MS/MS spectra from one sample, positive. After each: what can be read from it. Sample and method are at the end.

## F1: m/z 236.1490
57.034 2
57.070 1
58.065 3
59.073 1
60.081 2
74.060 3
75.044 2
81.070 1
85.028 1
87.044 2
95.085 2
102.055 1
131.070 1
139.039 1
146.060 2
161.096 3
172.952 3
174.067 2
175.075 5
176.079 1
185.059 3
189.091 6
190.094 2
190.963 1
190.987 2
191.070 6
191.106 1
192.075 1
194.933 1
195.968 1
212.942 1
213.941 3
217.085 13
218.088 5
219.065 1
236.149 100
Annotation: Ion formula probably C10H22NO5+. This ion alone may not settle the call. Observed at 0.3 min.

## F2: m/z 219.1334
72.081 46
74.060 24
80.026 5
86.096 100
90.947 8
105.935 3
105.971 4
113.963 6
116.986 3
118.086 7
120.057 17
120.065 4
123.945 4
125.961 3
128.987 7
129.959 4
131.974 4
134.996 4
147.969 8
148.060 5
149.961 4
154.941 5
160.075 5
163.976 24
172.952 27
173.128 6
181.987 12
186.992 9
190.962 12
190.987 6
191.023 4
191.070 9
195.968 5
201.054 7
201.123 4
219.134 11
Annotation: Ion C9H19N2O4+, likely [M+H]+ of C9H18N2O4; structure open. This scan alone may not settle the call. Observed at 0.3 min.
Peak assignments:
72.081: C4H10N+
74.060: C3H8NO+
86.096: C5H12N+
118.086: C5H12NO2+
120.057: C8H8O+•
148.060: C5H10NO4+ loss of C4H9N
173.128: C8H17N2O2+ loss of CH2O2
219.134: C9H19N2O4+ precursor

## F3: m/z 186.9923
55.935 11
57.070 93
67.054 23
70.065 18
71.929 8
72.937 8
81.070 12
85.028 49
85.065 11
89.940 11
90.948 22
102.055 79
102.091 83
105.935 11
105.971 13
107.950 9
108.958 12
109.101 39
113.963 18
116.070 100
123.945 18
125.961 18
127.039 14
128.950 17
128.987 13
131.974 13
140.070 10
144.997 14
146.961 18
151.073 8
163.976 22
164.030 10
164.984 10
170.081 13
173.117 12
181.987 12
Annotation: Unassigned. Observed at 0.4 min.

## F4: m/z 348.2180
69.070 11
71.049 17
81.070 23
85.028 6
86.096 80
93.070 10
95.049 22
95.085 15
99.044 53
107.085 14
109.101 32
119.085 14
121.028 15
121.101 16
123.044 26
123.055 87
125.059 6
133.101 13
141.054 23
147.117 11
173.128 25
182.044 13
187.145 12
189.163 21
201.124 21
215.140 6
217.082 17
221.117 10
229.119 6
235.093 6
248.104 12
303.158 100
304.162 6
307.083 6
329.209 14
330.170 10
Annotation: Small ions: 147.117 C11H15+, 141.054 C7H9O3+, 133.101 C10H13+, 125.059 C7H9O2+, 123.055 C6H7N2O+, 123.044 C7H7O2+, 119.085 C9H11+, 109.101 C8H13+, 107.085 C8H11+, 99.044 C5H7O2+, 95.085 C7H11+, 95.049 C6H7O+, 93.070 C7H9+, 86.096 C5H12N+, 85.028 C4H5O2+, 81.070 C6H9+, 71.049 C4H7O+, 69.070 C5H9+. Observed at 0.5 min.

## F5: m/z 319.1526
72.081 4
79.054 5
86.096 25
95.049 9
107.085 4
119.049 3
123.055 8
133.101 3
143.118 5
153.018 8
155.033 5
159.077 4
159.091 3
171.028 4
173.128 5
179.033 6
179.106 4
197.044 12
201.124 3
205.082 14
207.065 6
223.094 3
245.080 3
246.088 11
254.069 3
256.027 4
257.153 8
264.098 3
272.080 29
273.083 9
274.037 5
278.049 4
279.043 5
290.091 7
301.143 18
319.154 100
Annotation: Neutral losses: H2O to 301.143. Small ions: 173.128 C8H17N2O2+, 159.091 C10H11N2+, 143.118 C7H15N2O+, 133.101 C10H13+, 123.055 C6H7N2O+, 107.085 C8H11+, 95.049 C6H7O+, 86.096 C5H12N+, 79.054 C6H7+, 72.081 C4H10N+. Observed at 0.5 min.

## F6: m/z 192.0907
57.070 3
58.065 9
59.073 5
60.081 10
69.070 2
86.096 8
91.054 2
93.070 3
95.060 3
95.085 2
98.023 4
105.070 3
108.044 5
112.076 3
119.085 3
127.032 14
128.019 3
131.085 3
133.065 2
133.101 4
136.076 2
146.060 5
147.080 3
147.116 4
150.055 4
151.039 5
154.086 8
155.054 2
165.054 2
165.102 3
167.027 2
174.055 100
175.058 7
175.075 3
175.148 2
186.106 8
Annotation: Small ions: 86.096 C5H12N+, 60.081 C3H10N+, 58.065 C3H8N+. Observed at 0.6 min.

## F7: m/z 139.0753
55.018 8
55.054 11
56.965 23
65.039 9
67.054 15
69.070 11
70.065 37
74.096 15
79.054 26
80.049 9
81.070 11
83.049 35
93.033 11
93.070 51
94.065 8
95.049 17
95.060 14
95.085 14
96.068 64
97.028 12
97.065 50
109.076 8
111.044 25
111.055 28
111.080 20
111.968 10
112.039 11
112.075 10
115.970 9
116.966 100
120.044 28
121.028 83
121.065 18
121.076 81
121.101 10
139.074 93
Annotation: Neutral losses: C2H4 to 111.044, C2H2O to 97.065, CH2O2 to 93.070, C2H4O2 to 79.054. Small ions: 121.065 C8H9O+, 111.080 C7H11O+, 111.055 C5H7N2O+, 111.044 C6H7O2+, 109.076 C6H9N2+, 97.065 C6H9O+, 97.028 C5H5O2+, 95.085 C7H11+, 95.060 C5H7N2+, 95.049 C6H7O+, 94.065 C6H8N+, 93.070 C7H9+, 93.033 C6H5O+, 83.049 C5H7O+, 81.070 C6H9+, 80.049 C5H6N+, 79.054 C6H7+, 74.096 C4H12N+, 70.065 C4H8N+, 69.070 C5H9+, 67.054 C5H7+, 65.039 C5H5+, 55.054 C4H7+, 55.018 C3H3O+. Observed at 0.9 min.

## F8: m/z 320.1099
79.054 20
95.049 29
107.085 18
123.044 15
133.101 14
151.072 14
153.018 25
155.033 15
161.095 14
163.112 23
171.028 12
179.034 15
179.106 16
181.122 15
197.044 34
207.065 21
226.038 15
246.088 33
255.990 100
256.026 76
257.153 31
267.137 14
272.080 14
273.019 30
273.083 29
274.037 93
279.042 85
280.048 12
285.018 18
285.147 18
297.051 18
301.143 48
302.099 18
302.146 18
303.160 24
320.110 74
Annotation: Likely iron adduct ion: FeC13H28O3S+. Observed at 1.0 min.

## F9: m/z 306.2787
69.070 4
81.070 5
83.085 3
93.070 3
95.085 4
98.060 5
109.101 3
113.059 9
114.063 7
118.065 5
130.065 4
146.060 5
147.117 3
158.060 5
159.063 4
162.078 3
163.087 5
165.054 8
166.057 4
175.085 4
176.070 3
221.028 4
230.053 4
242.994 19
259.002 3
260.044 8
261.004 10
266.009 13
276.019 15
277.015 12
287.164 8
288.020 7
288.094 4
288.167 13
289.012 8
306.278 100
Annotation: Ion formula probably C20H36NO+. This ion alone may not settle the call. Observed at 1.1 min.

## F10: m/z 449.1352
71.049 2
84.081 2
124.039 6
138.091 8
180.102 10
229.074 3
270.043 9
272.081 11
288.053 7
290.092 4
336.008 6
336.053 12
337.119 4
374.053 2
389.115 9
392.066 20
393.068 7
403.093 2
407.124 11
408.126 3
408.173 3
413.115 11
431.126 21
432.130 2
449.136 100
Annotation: Neutral losses: H2O to 431.126, 2 H2O to 413.115, C2H6O to 403.093, C2H4O2 to 389.115. Small ions: 138.091 C8H12NO+, 124.039 C6H6NO2+, 84.081 C5H10N+, 71.049 C4H7O+. Observed at 1.1 min.

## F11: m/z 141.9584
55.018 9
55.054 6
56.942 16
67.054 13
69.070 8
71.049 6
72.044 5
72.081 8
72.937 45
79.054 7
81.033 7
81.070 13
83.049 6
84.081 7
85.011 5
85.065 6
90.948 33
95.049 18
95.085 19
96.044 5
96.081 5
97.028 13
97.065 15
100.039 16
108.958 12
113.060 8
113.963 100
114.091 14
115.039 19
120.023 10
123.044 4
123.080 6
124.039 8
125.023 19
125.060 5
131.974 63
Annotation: Likely iron adduct ion: FeC3H4NO2+. Observed at 1.4 min.

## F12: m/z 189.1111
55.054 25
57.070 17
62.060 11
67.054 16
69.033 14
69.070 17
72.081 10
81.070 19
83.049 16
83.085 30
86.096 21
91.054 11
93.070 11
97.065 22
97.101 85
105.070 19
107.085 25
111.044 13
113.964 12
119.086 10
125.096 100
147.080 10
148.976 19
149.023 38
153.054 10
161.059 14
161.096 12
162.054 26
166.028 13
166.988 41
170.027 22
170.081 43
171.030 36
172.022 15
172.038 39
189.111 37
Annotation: Neutral losses: CH2O2 + H2O to 125.096, C5H8O4 to 57.070. Small ions: 125.096 C8H13O+, 97.101 C7H13+, 97.065 C6H9O+, 86.096 C5H12N+, 83.085 C6H11+, 83.049 C5H7O+, 81.070 C6H9+, 72.081 C4H10N+, 69.070 C5H9+, 69.033 C4H5O+, 67.054 C5H7+, 57.070 C4H9+, 55.054 C4H7+. Observed at 1.6 min.

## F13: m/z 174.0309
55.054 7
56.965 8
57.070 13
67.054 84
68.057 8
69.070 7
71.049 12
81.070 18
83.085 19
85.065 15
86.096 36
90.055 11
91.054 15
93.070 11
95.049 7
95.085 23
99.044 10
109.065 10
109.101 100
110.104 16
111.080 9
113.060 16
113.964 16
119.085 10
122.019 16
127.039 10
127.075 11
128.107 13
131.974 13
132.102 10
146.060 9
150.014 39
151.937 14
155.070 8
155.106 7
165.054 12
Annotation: Small ions: 113.060 C6H9O2+, 109.065 C7H9O+, 99.044 C5H7O2+, 95.049 C6H7O+, 93.070 C7H9+, 91.054 C7H7+, 85.065 C5H9O+, 81.070 C6H9+, 71.049 C4H7O+, 69.070 C5H9+, 67.054 C5H7+, 57.070 C4H9+, 55.054 C4H7+. Observed at 1.8 min.

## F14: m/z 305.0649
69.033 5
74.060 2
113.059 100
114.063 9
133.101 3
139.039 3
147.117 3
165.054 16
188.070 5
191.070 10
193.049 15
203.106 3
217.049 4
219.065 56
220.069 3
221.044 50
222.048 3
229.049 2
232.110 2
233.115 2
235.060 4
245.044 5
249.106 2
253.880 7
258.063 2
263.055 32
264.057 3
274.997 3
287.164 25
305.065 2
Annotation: Ion C15H13O7+, likely [M+H]+ of C15H12O7; structure open. Observed at 1.8 min.
Peak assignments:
69.033: C4H5O+
165.054: C9H9O3+
191.070: C11H11O3+
193.049: C10H9O4+
217.049: C12H9O4+ loss of C3H4O3
219.065: C12H11O4+ loss of C3H2O3
221.044: C11H9O5+ loss of C4H4O2
235.060: C12H11O5+ loss of C3H2O2
245.044: C13H9O5+ loss of C2H4O2
263.055: C13H11O6+ loss of C2H2O
305.065: C15H13O7+ precursor

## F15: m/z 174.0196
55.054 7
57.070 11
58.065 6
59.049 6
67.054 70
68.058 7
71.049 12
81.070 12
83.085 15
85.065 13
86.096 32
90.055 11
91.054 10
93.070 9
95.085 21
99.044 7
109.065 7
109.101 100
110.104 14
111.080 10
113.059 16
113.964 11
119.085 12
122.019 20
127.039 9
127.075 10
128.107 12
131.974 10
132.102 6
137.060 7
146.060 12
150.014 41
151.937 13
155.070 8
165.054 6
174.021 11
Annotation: Small ions: 99.044 C5H7O2+. Observed at 1.8 min.

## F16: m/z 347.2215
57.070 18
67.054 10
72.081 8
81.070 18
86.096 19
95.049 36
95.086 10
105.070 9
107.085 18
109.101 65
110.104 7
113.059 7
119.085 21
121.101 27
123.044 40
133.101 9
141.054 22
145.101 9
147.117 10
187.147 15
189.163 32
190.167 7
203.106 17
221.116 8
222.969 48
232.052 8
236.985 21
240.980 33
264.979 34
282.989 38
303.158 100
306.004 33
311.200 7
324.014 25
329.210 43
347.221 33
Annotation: Neutral losses: H2O to 329.210. Small ions: 147.117 C11H15+, 145.101 C11H13+, 141.054 C7H9O3+, 133.101 C10H13+, 123.044 C7H7O2+, 119.085 C9H11+, 113.059 C6H9O2+, 109.101 C8H13+, 107.085 C8H11+, 105.070 C8H9+, 95.086 C7H11+, 95.049 C6H7O+, 86.096 C5H12N+, 81.070 C6H9+, 72.081 C4H10N+, 67.054 C5H7+, 57.070 C4H9+. Observed at 1.9 min.

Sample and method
Sample origin: Alternaria
Mass spectrometer: Q Exactive
Study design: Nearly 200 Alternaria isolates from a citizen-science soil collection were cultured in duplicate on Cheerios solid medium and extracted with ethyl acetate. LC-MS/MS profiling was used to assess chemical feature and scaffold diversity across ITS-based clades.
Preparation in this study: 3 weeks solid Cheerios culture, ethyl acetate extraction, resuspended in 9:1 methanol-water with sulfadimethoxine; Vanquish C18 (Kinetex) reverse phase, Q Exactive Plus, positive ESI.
This injection: method: C18 reverse phase, positive ESI, Q Exactive; extract: ethyl acetate; time: 3 weeks; material: fungal culture extract
Data set: Chemical and Genetic Fungal Diversity
Tags: LCMS, ALTERNARIA
